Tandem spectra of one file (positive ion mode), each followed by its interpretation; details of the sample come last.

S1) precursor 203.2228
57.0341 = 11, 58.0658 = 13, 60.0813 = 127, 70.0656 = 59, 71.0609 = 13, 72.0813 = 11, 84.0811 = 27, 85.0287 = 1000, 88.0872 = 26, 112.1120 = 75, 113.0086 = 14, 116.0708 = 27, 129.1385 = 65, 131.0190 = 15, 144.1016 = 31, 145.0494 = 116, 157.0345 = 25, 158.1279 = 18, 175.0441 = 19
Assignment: Fragment formulas: 129.1385 C7H17N2+, 70.0656 C4H8N+, 60.0813 C3H10N+. The ion is C10H27N4+. Some main peaks are unassigned, so the spectrum may be mixed. The spectrum may be mixed. tR 0.7 min. Energy setting: 40.

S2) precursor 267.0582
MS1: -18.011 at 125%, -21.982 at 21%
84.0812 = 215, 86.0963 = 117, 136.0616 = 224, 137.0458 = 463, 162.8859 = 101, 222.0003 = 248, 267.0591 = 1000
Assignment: Mass differences fit C2H7N to 222.0003. Fragments with one fitting formula: 137.0458 C5H5N4O+, 136.0616 C5H6N5+, 84.0812 C5H10N+. Commonly read as 136.0616 (protonated adenine), 84.0812 (lysine or pipecolate immonium), though other structures fit. No formula scored well. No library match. tR 0.7 min. Energy setting: 40.

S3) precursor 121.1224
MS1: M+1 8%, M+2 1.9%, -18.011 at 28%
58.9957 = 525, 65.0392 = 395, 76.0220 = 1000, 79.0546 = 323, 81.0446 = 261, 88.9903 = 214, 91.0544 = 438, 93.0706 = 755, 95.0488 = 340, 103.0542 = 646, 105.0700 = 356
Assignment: No formula scored well. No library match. tR 0.7 min. Energy setting: 40.

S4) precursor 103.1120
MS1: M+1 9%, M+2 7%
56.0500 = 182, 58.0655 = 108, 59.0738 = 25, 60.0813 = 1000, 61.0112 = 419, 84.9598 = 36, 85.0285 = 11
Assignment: Fragments with one fitting formula: 60.0813 C3H10N+, 58.0655 C3H8N+. No formula scored well. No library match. tR 0.7 min. Energy setting: 40.

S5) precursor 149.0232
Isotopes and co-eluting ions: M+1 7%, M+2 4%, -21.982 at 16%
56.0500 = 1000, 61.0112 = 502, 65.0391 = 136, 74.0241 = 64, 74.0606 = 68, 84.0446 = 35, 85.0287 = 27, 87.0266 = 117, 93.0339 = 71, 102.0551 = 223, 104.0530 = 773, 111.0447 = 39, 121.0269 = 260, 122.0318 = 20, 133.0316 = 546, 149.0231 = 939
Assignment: Assigned ions: 93.0339 C6H5O+, 65.0391 C5H5+. Ion formula probably C8H5O3+. Some main peaks are unassigned, so the spectrum may be mixed. tR 0.7 min. Energy setting: 40.

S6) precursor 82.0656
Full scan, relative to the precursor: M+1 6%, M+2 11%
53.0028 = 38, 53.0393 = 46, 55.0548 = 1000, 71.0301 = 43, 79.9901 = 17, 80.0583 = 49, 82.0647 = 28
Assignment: Mass differences fit HCN to 55.0548. Fragments: 55.0548 C4H7+, 53.0393 C4H5+. Ion formula probably C5H8N+. tR 0.7 min. Energy setting: 40.

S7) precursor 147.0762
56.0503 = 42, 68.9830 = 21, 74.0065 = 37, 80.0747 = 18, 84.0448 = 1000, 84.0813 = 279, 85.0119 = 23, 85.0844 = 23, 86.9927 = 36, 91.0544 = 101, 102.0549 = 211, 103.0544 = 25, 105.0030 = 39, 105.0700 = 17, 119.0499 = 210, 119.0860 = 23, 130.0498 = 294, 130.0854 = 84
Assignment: Peaks explained: 130.0498 C5H8NO3+, 102.0549 C4H8NO2+, 84.0448 C4H6NO+, 56.0503 C3H6N+. [M+H]+ of C5H10N2O3; a weak lead is Glutamine, NC(=O)CCC(N)C(=O)O or something close to it. Likely class: Carboxylic acids and derivatives. The spectrum may be mixed. tR 0.7 min. Energy setting: 40.
Candidates for C5H10N2O3 [M+H]+, with the chance of each: Glutamine, NC(=O)CCC(N)C(=O)O 0.45 | other 0.55

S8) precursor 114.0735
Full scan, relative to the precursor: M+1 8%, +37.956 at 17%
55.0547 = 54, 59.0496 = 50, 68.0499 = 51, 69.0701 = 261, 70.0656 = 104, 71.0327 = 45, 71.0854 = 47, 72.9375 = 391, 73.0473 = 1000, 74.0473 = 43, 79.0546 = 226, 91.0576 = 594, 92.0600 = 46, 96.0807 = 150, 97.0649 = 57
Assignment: No formula scored well. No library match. tR 0.7 min. Energy setting: 40.

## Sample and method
Species: Homo sapiens
Instrument: Thermo Q Exactive HF-X Orbitrap
This injection: material: gastric cancer cells; strain: SNU-668 Erastin-resistant; genotype: ESRP1 knockdown (shRNA); method: positive ion mode; chromatography: Reversed phase; ACQUITY UPLC HSS T3 (100 x 2.1 mm, 1.8 µm); treatment: Knockout
Project: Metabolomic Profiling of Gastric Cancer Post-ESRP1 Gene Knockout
